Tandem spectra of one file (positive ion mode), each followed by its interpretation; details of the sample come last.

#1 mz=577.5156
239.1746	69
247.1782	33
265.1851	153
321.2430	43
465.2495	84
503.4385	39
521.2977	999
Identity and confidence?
Best ion formula, uncertain: C37H69O4+. This scan alone may not settle the call. Some main peaks are unassigned, so the spectrum may be mixed. Eluted at 1996 s.

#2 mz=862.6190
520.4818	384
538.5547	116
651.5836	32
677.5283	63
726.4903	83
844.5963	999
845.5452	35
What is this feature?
Composition C46H88NO13+; not identified further. This scan alone may not settle the call. Eluted at 2008 s.

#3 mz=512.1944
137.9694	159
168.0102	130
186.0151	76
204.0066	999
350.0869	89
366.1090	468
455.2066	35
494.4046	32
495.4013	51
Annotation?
[M+H-H2O]+ of C20H35NO15; a weak lead is globo-H, CC(=O)NC1C(O)OC(CO)C(O)C1OC1OC(CO)C(O)C(O)C1OC1OC(C)C(O)C(O)C1O or something close to it. Class: Organooxygen compounds. This scan alone may not settle the call. Estimated probability 0.52. Eluted at 2011 s.
Ranked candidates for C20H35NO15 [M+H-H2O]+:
  globo-H, CC(=O)NC1C(O)OC(CO)C(O)C1OC1OC(CO)C(O)C(O)C1OC1OC(C)C(O)C(O)C1O 0.28
  Glycan Le-X Trisaccharide, CC(=O)NC1C(O)OC(CO)C(OC2OC(CO)C(O)C(O)C2O)C1OC1OC(C)C(O)C(O)C1O 0.07
  Glycan Le-A Trisaccharide, CC(=O)NC1C(O)OC(CO)C(OC2OC(C)C(O)C(O)C2O)C1OC1OC(CO)C(O)C(O)C1O 0.05
  none of these 0.60

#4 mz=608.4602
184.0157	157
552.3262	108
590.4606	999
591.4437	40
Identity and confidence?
Best ion formula, uncertain: C32H67NO7P+. Some main peaks are unassigned, so the spectrum may be mixed. Eluted at 2012 s.

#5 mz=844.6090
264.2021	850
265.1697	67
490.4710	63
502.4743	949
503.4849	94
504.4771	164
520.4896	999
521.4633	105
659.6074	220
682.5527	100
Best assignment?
Composition C46H86NO12+; not identified further. This scan alone may not settle the call. Eluted at 2013 s.

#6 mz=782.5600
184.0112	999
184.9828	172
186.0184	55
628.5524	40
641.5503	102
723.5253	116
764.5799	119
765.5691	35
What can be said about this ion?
Best ion formula, uncertain: C42H82NNaO8P+. Another ion of the same compound would help confirm this. Estimated probability 0.55. Eluted at 2017 s.
Annotated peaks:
  723.5253 = C40H77NaO7P+

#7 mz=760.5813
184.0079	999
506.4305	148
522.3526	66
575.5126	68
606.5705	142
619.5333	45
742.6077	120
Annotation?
Best ion formula, uncertain: C42H83NO8P+. This scan alone may not settle the call. Eluted at 2022 s.

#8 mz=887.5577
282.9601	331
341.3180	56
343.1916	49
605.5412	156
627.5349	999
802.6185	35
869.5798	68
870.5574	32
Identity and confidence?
Composition C45H85NaO13P+; not identified further. This scan alone may not settle the call. Eluted at 2030 s.

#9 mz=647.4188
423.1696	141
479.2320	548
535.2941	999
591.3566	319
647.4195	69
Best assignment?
Mass differences fit C4H8 to 591.3566. Candidate ion formulas, none certain: C41H60O4P+ (100% of fragment height); C31H59N4O10+ (100% of fragment height). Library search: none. Eluted at 2043 s.

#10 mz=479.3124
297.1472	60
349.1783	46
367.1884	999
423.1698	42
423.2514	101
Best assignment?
Best ion formula, uncertain: C31H43O4+. Estimated probability 0.50. Eluted at 2044 s.
Annotated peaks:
  423.2514 = C27H35O4+
  367.1884 = C23H27O4+
  349.1783 = C23H25O3+
  297.1472 = C19H21O3+

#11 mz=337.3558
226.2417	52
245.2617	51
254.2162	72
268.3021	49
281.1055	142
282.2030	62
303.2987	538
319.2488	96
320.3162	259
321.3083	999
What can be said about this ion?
Best ion formula, uncertain: C22H45N2+. This scan alone may not settle the call. Some main peaks are unassigned, so the spectrum may be mixed. Eluted at 2049 s.

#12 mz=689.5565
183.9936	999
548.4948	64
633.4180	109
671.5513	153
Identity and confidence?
Best ion formula, uncertain: C38H78N2O6P+. This scan alone may not settle the call. Eluted at 2050 s.

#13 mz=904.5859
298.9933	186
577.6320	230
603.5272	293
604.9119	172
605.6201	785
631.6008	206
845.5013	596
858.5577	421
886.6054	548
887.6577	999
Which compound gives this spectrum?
Best ion formula, uncertain: C47H87NO13P+. Eluted at 2054 s.

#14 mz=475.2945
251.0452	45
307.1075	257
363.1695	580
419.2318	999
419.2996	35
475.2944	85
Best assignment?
C28H44O4P+; most likely C28H43O4P as [M+H]+. No structure assigned. Estimated probability 0.89. Eluted at 2061 s.
Ranked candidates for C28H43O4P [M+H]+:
  bis(2,4-ditert-butylphenyl) hydrogen phosphate, CC(C)(C)c1ccc(OP(=O)(O)Oc2ccc(C(C)(C)C)cc2C(C)(C)C)c(C(C)(C)C)c1 0.25
  bis(3,5-ditert-butyl-4-hydroxyphenyl)phosphinic acid, CC(C)(C)c1cc(P(=O)(O)c2cc(C(C)(C)C)c(O)c(C(C)(C)C)c2)cc(C(C)(C)C)c1O 0.05
  CC(C)(C)c1cc(-c2cc(C(C)(C)C)cc(C(C)(C)C)c2OP(O)O)c(O)c(C(C)(C)C)c1 0.04
  bis(3,5-ditert-butylphenyl) hydrogen phosphate, CC(C)(C)c1cc(OP(=O)(O)Oc2cc(C(C)(C)C)cc(C(C)(C)C)c2)cc(C(C)(C)C)c1 0.03
  CC(C)(C)c1cc(OPOc2cc(C(C)(C)C)c(O)c(C(C)(C)C)c2)cc(C(C)(C)C)c1O (in silico) 0.03
  none of these 0.60
Annotated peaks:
  475.2944 = C28H44O4P+ (precursor)
  419.2318 = C24H36O4P+
  363.1695 = C20H28O4P+
  307.1075 = C16H20O4P+
  251.0452 = C12H12O4P+

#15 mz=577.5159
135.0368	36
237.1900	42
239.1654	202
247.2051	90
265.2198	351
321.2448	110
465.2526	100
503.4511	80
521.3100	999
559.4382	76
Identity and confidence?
Composition C37H69O4+; not identified further. This scan alone may not settle the call. Some main peaks are unassigned, so the spectrum may be mixed. Eluted at 2062 s.

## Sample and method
Sample origin: Homo sapiens
Instrument: LTQ Orbitrap Velos
Preparation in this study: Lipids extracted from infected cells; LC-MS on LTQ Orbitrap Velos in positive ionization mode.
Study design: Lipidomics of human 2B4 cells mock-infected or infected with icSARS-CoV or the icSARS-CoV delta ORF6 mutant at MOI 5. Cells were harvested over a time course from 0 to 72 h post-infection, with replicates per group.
This injection: dose: MOI 5; strain: 2B4; material: cells; method: lipidomics, positive ionization, LTQ Orbitrap Velos; time: 0 h post-infection; treatment: icSARS-CoV infection
Title: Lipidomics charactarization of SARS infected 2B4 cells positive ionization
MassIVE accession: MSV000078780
